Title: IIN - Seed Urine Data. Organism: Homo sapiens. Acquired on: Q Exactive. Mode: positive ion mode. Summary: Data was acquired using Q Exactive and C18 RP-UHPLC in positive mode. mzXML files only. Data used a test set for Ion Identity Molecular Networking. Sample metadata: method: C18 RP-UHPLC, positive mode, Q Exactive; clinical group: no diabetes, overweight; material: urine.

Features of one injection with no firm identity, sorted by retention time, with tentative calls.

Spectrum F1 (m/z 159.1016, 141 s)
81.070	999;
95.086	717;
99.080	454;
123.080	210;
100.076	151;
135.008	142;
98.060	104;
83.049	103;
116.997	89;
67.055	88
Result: Likely formula C8H14O3 ([M+H]+, ion C8H15O3+).

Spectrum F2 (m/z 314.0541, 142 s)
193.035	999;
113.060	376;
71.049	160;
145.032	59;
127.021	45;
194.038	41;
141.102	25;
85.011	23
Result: By mass alone: 113.060 C6H9O2+, 71.049 C4H7O+.

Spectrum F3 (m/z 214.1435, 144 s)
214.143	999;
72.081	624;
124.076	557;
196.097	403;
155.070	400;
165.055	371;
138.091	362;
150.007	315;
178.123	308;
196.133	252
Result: Likely formula C11H19NO3 ([M+H]+, ion C11H20NO3+).

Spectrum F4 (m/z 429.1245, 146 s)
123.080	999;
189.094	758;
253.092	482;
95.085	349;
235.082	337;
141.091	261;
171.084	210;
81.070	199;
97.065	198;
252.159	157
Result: Precursor loses C6H8O6 to 253.092. By mass alone: 141.091 C8H13O2+, 123.080 C8H11O+, 97.065 C6H9O+, 95.085 C7H11+, 81.070 C6H9+.

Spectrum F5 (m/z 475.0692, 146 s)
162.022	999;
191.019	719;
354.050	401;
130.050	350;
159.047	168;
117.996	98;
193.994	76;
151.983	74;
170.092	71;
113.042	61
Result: By mass alone: 170.092 C7H12N3O2+, 130.050 C5H8NO3+.

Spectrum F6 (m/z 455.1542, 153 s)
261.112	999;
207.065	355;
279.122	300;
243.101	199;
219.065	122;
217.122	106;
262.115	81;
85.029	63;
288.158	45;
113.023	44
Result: Likely formula C21H26O11 ([M+H]+, ion C21H27O11+).

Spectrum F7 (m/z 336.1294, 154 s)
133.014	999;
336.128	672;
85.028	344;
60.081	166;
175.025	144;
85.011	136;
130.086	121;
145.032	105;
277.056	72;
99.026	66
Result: Ranked ion formulas (unconfirmed): C14H26NO4S2+ (score 0.36, explains 94%). By mass alone: 130.086 C6H12NO2+, 85.028 C4H5O2+, 60.081 C3H10N+.

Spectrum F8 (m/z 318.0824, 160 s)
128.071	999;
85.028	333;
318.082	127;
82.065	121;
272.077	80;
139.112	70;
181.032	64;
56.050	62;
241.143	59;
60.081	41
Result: Ranked ion formulas (unconfirmed): C12H16NO9+ (score 0.64, explains 75%); C13H20NO4S2+ (score 0.15, explains 92%). By mass alone: 128.071 C6H10NO2+, 85.028 C4H5O2+, 82.065 C5H8N+, 56.050 C3H6N+.

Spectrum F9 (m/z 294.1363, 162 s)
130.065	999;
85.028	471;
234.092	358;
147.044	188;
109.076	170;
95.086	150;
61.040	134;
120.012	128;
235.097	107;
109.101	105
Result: Likely formula C12H23NO5S ([M+H]+, ion C12H24NO5S+). A better scan would help confirm this.

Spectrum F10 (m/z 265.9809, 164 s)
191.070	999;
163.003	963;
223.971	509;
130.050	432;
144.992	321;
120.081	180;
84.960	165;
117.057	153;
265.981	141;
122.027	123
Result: The ion is C11H9BrNO2+. Another ion of the same compound would help confirm this. Much of the strong signal is not assigned to this ion.

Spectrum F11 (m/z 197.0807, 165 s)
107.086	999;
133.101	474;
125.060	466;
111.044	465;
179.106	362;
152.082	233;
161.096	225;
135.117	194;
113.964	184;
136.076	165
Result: Likely formula C10H12O4 ([M+H]+, ion C10H13O4+).
Candidates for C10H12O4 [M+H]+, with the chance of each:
Cantharidin, CC12C(=O)OC(=O)C1(C)C1CCC2O1 0.35
CC12OC(=O)C3C4CC(C(O1)C4O)C32 0.07
1,2-dimethyl-4,10-dioxatricyclo[5.2.1.02,6]decane-3,5-dione, CC12CCC(O1)C1C(=O)OC(=O)C12C 0.04
none of these 0.54

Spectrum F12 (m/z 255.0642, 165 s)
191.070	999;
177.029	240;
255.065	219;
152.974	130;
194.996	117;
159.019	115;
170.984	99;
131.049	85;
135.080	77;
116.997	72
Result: Ranked ion formulas (unconfirmed): C10H12ClN4O2+ (score 0.66, explains 77%); C15H11O4+ (score 0.16, explains 39%). The first would be C10H11ClN4O2 as [M+H]+.

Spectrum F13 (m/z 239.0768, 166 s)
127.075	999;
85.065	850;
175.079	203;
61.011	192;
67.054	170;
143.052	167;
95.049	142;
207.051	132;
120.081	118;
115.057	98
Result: Ranked ion formulas (unconfirmed): C9H19O3S2+ (score 0.72, explains 83%); C9H11N4O4+ (score 0.13, explains 64%); C8H15O8+ (score 0.11, explains 57%). The first would be C9H18O3S2 as [M+H]+. Precursor loses CH4O to 207.051.

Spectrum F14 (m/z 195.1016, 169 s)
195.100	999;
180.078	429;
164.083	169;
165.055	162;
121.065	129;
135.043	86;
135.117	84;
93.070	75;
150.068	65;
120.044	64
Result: By mass alone: 135.117 C10H15+, 121.065 C8H9O+, 93.070 C7H9+.

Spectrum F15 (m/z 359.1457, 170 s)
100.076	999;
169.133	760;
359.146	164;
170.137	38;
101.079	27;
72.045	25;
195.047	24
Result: Best ion formula, uncertain: C18H24NaO6+. Another ion of the same compound would help confirm this. Much of the strong signal is not assigned to this ion.

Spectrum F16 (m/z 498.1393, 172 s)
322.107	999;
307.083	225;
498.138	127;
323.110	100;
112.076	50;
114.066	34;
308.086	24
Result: Best ion formula, uncertain: C25H24NO10+.
Candidates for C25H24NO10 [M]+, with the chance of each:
COc1ccc2cc3[n+](cc2c1OC1OC(C(=O)O)C(O)C(O)C1O)CCc1cc2c(cc1-3)OCO2 0.27
COc1c(OC2OC(C(=O)O)C(O)C(O)C2O)ccc2cc3[n+](cc12)CCc1cc2c(cc1-3)OCO2 0.06
none of these 0.67

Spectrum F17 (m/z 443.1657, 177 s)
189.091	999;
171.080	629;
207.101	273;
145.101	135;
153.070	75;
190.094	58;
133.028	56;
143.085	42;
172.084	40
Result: Ranked ion formulas (unconfirmed): C19H27N2O10+ (score 0.69, explains 97%). The first would be C19H26N2O10 as [M+H]+. By mass alone: 145.101 C11H13+.

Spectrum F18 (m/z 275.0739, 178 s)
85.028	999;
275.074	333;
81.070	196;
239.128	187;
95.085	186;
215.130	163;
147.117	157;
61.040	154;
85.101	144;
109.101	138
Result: By mass alone: 95.085 C7H11+, 85.028 C4H5O2+, 81.070 C6H9+.

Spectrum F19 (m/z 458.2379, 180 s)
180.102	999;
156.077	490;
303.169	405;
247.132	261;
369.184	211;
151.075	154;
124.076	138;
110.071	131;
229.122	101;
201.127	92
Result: By mass alone: 156.077 C6H10N3O2+, 124.076 C7H10NO+, 110.071 C5H8N3+.

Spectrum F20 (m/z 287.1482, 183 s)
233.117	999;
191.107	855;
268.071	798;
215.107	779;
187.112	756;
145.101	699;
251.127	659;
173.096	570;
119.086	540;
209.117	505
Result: Likely formula C14H22O6 ([M+H]+, ion C14H23O6+).

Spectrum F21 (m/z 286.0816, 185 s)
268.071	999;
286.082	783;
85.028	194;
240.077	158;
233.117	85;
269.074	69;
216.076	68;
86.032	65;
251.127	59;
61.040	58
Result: Likely formula C14H11N3O4 ([M+H]+, ion C14H12N3O4+).

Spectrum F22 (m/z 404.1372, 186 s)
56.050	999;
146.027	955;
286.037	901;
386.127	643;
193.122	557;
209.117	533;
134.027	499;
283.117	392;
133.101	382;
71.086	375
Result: Ranked ion formulas (unconfirmed): C17H26NO8S+ (score 0.58, explains 100%). Precursor loses H2O to 386.127. By mass alone: 133.101 C10H13+, 71.086 C5H11+, 56.050 C3H6N+.

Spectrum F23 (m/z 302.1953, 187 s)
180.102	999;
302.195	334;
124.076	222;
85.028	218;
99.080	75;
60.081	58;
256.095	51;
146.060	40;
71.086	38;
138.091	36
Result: Best ion formula, uncertain: C15H28NO5+. Much of the strong signal is not assigned to this ion.

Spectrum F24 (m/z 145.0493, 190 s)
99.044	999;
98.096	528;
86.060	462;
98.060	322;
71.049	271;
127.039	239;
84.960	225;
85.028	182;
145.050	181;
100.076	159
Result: The ion is C6H9O4+.

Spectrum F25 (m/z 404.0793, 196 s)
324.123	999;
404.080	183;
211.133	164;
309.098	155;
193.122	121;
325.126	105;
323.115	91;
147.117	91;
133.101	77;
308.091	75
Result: Best ion formula, uncertain: C19H18NO7S+.

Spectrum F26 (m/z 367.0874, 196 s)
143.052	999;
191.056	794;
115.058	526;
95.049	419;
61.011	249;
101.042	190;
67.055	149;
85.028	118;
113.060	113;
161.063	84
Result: Ranked ion formulas (unconfirmed): C14H23O7S2+ (score 0.08, explains 98%). Precursor loses C6H8O6 to 191.056. By mass alone: 113.060 C6H9O2+, 95.049 C6H7O+, 85.028 C4H5O2+, 67.055 C5H7+.

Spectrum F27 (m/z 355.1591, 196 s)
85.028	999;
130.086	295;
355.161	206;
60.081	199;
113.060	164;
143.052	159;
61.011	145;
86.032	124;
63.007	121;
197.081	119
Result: By mass alone: 130.086 C6H12NO2+, 113.060 C6H9O2+, 85.028 C4H5O2+, 60.081 C3H10N+.

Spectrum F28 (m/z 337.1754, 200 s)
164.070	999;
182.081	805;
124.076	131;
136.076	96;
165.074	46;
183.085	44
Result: Ranked ion formulas (unconfirmed): C17H25N2O5+ (score 0.66, explains 83%). The first would be C17H24N2O5 as [M+H]+. By mass alone: 136.076 C8H10NO+, 124.076 C7H10NO+.

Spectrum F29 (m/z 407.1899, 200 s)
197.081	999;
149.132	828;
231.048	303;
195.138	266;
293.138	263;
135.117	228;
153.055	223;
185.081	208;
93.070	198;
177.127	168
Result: Likely formula C18H30O10 ([M+H]+, ion C18H31O10+).

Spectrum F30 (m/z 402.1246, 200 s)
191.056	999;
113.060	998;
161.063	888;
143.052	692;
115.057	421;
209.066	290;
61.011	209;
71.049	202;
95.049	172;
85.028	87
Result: Ranked ion formulas (unconfirmed): C14H28NO8S2+ (score 0.42, explains 92%). By mass alone: 113.060 C6H9O2+, 95.049 C6H7O+, 85.028 C4H5O2+, 71.049 C4H7O+.

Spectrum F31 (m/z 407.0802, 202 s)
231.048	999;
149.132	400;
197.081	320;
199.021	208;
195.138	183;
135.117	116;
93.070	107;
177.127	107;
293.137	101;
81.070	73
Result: Ranked ion formulas (unconfirmed): C13H20NaO13+ (score 0.14, explains 89%); C19H19O8S+ (score 0.09, explains 92%). Precursor loses C6H8O6 to 231.048. By mass alone: 149.132 C11H17+, 135.117 C10H15+, 93.070 C7H9+, 81.070 C6H9+.

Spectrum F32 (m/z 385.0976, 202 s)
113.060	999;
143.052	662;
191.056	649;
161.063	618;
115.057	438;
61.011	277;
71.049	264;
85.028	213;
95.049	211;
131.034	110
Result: Ranked ion formulas (unconfirmed): C14H25O8S2+ (score 0.22, explains 93%). By mass alone: 113.060 C6H9O2+, 95.049 C6H7O+, 85.028 C4H5O2+, 71.049 C4H7O+.

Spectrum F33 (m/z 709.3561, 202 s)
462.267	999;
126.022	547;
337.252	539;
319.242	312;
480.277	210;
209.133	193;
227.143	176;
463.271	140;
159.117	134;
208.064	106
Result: Best ion formula, uncertain: C32H57N2O13S+.

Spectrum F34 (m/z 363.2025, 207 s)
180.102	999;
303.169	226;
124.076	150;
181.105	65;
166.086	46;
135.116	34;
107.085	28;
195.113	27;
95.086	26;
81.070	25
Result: Best ion formula, uncertain: C18H27N4O4+.
